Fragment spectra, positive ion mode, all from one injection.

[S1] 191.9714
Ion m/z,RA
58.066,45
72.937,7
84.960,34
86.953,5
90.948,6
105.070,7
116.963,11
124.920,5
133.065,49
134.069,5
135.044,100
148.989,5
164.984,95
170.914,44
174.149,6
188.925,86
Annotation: Formula: undetermined. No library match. Retention 16 s.

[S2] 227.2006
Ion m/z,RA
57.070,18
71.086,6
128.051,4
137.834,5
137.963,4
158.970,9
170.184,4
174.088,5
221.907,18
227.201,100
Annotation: Best ion formula, uncertain: C14H27O2+. Retention 406 s.

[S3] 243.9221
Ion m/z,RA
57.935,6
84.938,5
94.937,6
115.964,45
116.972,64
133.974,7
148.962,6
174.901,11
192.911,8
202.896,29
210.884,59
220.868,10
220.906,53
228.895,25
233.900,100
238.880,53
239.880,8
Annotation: Likely inorganic or metal-containing ion. (p = 0.80). Retention 408 s.

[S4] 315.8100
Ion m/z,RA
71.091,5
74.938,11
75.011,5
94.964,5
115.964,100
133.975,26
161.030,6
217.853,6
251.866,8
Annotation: Likely inorganic or metal-containing ion. (p = 0.80). Retention 502 s.

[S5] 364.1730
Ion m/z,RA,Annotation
50.609,4,
57.823,3,
67.795,3,
79.302,4,
82.326,3,
85.144,3,
85.851,4,
94.564,4,
162.128,19,C11H16N+
304.152,41,C15H23NNaO4+ loss of C2H4O2
364.173,100,precursor
Annotation: Best ion formula, uncertain: C17H27NNaO6+. A better scan would help confirm this. (p = 0.70). Retention 291 s.

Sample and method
MS platform: Q Exactive
Run type: blank
Study: ABX 3D Mouse Plates 22-28
Repository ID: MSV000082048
